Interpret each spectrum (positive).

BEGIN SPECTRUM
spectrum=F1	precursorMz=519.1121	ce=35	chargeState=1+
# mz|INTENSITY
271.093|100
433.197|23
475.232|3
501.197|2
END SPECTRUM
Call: Ion formula probably C24H23O13+. A better scan would help confirm this. Some main peaks are unassigned, so the spectrum may be mixed. RT = 50.1 min

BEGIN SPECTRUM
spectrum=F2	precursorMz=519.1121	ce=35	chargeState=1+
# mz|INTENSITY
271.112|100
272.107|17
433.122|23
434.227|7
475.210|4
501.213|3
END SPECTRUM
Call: [M+H]+ of C24H22O13; a weak lead is O=C(O)CC(=O)OCC1OC(Oc2cc(O)c3c(=O)cc(-c4ccc(O)cc4)oc3c2)C(O)C(O)C1O or something close to it. A better scan would help confirm this. RT = 50.1 min.
Ranked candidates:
10% Pelargonidin 3-O-(6-O-malonyl-glucoside), O=C(O)CC(=O)OCC1OC(Oc2cc3c(O)cc(O)cc3[o+]c2-c2ccc(O)cc2)C(O)C(O)C1O as [M]+
4% O=C(O)CC(=O)OCC1OC(Oc2cc(O)c3c(=O)cc(-c4ccc(O)cc4)oc3c2)C(O)C(O)C1O as [M+H]+
86% other
Assigned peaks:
271.112 C20H15O+

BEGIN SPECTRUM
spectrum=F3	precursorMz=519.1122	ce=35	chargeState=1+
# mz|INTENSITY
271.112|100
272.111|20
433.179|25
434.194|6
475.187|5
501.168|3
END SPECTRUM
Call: [M+H]+ of C24H22O13; a weak lead is O=C(O)CC(=O)OCC1OC(Oc2cc(O)c3c(=O)cc(-c4ccc(O)cc4)oc3c2)C(O)C(O)C1O or something close to it. A better scan would help confirm this. RT = 50.1 min.
Ranked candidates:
10% Pelargonidin 3-O-(6-O-malonyl-glucoside), O=C(O)CC(=O)OCC1OC(Oc2cc3c(O)cc(O)cc3[o+]c2-c2ccc(O)cc2)C(O)C(O)C1O as [M]+
4% O=C(O)CC(=O)OCC1OC(Oc2cc(O)c3c(=O)cc(-c4ccc(O)cc4)oc3c2)C(O)C(O)C1O as [M+H]+
86% other
Assigned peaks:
271.112 C20H15O+

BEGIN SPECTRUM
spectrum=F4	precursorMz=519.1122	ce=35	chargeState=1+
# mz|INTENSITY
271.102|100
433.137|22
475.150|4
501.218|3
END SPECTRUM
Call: Ion formula probably C24H23O13+. A better scan would help confirm this. RT = 50.1 min

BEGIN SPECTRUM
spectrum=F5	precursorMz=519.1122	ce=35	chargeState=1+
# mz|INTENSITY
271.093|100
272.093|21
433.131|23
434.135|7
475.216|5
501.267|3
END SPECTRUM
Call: Ion formula probably C24H23O13+. A better scan would help confirm this. Some main peaks are unassigned, so the spectrum may be mixed. RT = 50.1 min

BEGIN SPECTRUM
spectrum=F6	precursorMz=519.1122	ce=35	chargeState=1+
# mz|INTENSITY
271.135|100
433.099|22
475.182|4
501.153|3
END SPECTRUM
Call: Ion formula probably C24H23O13+. A better scan would help confirm this. RT = 50.1 min

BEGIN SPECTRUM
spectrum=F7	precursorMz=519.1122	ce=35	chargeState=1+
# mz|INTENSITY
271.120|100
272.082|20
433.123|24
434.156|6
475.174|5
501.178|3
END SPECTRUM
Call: Ion formula probably C24H23O13+. A better scan would help confirm this. Some main peaks are unassigned, so the spectrum may be mixed. RT = 50.1 min

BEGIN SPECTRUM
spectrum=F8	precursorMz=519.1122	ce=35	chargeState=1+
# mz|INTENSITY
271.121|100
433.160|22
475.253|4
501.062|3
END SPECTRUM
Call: Ion formula probably C24H23O13+. A better scan would help confirm this. Some main peaks are unassigned, so the spectrum may be mixed. RT = 50.2 min

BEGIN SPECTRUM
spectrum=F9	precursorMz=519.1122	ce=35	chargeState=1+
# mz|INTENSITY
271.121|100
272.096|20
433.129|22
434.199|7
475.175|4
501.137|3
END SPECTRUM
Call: Ion formula probably C24H23O13+. A better scan would help confirm this. Some main peaks are unassigned, so the spectrum may be mixed. RT = 50.2 min

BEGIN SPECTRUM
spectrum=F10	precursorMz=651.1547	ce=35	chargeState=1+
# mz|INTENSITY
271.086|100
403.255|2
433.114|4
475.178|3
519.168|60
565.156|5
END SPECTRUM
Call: Ranked ion formulas (unconfirmed): C21H37N2O17P2+, score 0.14. RT = 50.2 min

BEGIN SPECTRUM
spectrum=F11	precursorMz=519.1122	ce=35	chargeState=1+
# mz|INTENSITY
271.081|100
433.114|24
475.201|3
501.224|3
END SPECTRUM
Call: [M+H]+ of C24H22O13; a weak lead is O=C(O)CC(=O)OCC1OC(Oc2cc(O)c3c(=O)cc(-c4ccc(O)cc4)oc3c2)C(O)C(O)C1O or something close to it. A better scan would help confirm this. RT = 50.2 min.
Ranked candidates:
10% Pelargonidin 3-O-(6-O-malonyl-glucoside), O=C(O)CC(=O)OCC1OC(Oc2cc3c(O)cc(O)cc3[o+]c2-c2ccc(O)cc2)C(O)C(O)C1O as [M]+
4% O=C(O)CC(=O)OCC1OC(Oc2cc(O)c3c(=O)cc(-c4ccc(O)cc4)oc3c2)C(O)C(O)C1O as [M+H]+
86% other
Assigned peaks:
433.114 C21H21O10+
271.081 C12H15O7+

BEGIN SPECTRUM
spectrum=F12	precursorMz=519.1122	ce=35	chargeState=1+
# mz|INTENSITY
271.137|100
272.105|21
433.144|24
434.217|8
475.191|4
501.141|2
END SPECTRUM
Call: Ion formula probably C24H23O13+. A better scan would help confirm this. RT = 50.2 min

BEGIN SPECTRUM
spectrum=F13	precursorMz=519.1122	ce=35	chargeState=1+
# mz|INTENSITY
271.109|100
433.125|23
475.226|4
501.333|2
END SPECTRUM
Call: Ion formula probably C24H23O13+. A better scan would help confirm this. RT = 50.2 min

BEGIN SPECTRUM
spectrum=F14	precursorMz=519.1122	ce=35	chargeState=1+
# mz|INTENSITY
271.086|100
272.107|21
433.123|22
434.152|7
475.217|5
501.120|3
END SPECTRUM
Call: Ion formula probably C24H23O13+. A better scan would help confirm this. Some main peaks are unassigned, so the spectrum may be mixed. RT = 50.2 min

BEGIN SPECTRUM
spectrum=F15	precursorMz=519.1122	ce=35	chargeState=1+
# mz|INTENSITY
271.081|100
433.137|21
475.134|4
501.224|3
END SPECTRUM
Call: Ion formula probably C24H23O13+. A better scan would help confirm this. RT = 50.3 min.
Ranked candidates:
13% O=C(O)CC(=O)OCC1OC(Oc2cc(O)c3c(=O)cc(-c4ccc(O)cc4)oc3c2)C(O)C(O)C1O as [M+H]+
7% Malonylgenistin, O=C(O)CC(=O)OCC1OC(Oc2cc(O)c3c(=O)c(-c4ccc(O)cc4)coc3c2)C(O)C(O)C1O as [M+H]+
7% Pelargonidin 3-O-(6-O-malonyl-glucoside), O=C(O)CC(=O)OCC1OC(Oc2cc3c(O)cc(O)cc3[o+]c2-c2ccc(O)cc2)C(O)C(O)C1O as [M]+
73% other
Assigned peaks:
271.081 C12H15O7+

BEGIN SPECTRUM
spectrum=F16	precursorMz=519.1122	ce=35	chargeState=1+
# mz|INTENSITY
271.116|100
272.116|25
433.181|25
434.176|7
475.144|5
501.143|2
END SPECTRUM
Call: Ion formula probably C24H23O13+. A better scan would help confirm this. RT = 50.3 min

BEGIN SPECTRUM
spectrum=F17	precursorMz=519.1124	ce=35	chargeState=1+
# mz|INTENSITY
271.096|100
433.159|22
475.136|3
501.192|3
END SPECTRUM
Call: Ion formula probably C24H23O13+. A better scan would help confirm this. RT = 50.3 min.
Ranked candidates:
13% O=C(O)CC(=O)OCC1OC(Oc2cc(O)c3c(=O)cc(-c4ccc(O)cc4)oc3c2)C(O)C(O)C1O as [M+H]+
7% Malonylgenistin, O=C(O)CC(=O)OCC1OC(Oc2cc(O)c3c(=O)c(-c4ccc(O)cc4)coc3c2)C(O)C(O)C1O as [M+H]+
7% Pelargonidin 3-O-(6-O-malonyl-glucoside), O=C(O)CC(=O)OCC1OC(Oc2cc3c(O)cc(O)cc3[o+]c2-c2ccc(O)cc2)C(O)C(O)C1O as [M]+
73% other
Assigned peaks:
271.096 C16H15O4+

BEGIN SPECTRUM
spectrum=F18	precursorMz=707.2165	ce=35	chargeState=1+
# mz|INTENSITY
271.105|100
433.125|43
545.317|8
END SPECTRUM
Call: Ion formula probably C33H39O17+. A better scan would help confirm this. RT = 50.3 min

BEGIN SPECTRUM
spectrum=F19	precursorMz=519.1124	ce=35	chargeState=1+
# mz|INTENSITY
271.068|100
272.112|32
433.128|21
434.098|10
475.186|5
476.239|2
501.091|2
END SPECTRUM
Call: Ion formula probably C24H23O13+. A better scan would help confirm this. RT = 50.3 min

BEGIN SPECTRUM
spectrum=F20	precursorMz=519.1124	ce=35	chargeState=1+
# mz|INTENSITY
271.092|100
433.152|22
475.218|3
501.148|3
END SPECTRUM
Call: Ion formula probably C24H23O13+. A better scan would help confirm this. Some main peaks are unassigned, so the spectrum may be mixed. RT = 50.3 min

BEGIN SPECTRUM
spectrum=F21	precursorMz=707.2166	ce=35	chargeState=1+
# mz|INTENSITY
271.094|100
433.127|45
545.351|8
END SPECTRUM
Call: Ion formula probably C33H39O17+. A better scan would help confirm this. RT = 50.3 min

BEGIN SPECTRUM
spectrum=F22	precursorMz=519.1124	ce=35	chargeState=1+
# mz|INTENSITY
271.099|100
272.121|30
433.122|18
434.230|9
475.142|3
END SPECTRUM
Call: Ion formula probably C24H23O13+. A better scan would help confirm this. Some main peaks are unassigned, so the spectrum may be mixed. RT = 50.3 min

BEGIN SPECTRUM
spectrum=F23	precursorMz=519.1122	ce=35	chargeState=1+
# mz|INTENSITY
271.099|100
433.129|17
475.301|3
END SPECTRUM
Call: Ion formula probably C24H23O13+. A better scan would help confirm this. RT = 50.3 min

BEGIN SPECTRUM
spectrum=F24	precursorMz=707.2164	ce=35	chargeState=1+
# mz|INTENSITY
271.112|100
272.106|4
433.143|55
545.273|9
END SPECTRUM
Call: Ion formula probably C33H39O17+. A better scan would help confirm this. RT = 50.3 min.
Assigned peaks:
271.112 C20H15O+

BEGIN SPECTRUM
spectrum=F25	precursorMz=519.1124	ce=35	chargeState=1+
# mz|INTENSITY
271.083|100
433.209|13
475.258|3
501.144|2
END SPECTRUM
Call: Ion formula probably C24H23O13+. A better scan would help confirm this. RT = 50.4 min

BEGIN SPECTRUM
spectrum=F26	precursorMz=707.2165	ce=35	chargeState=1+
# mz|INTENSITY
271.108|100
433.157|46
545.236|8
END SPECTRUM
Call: Ion formula probably C33H39O17+. A better scan would help confirm this. Some main peaks are unassigned, so the spectrum may be mixed. RT = 50.4 min

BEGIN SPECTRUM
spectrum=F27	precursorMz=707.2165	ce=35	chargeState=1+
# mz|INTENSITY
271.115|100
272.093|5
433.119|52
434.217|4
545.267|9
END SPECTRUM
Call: Ion formula probably C33H39O17+. A better scan would help confirm this. RT = 50.4 min

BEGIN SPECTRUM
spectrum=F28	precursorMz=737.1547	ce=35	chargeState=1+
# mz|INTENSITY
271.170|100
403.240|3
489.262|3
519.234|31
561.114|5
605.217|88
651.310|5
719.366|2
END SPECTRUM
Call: Ranked ion formulas (unconfirmed): C35H39BrNaO11+, score 0.08. RT = 50.4 min

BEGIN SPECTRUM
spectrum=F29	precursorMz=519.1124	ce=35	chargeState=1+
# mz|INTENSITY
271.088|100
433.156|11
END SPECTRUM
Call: Ion formula probably C24H23O13+. A better scan would help confirm this. Some main peaks are unassigned, so the spectrum may be mixed. RT = 50.4 min

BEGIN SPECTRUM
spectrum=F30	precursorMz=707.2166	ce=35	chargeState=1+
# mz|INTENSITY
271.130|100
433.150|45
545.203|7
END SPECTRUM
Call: Ion formula probably C33H39O17+. A better scan would help confirm this. Some main peaks are unassigned, so the spectrum may be mixed. RT = 50.4 min

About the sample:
Listed for the study as a whole: Petroselinum crispum, blank sample
MS platform: LTQ-FT (Thermo Fisher Scientific)
Sample: organism: Petroselinum crispum; tissue: root; cultivar: Paramount; treatment: cultivation shelf grown
Study: LC-MS analysis of parsley
Repository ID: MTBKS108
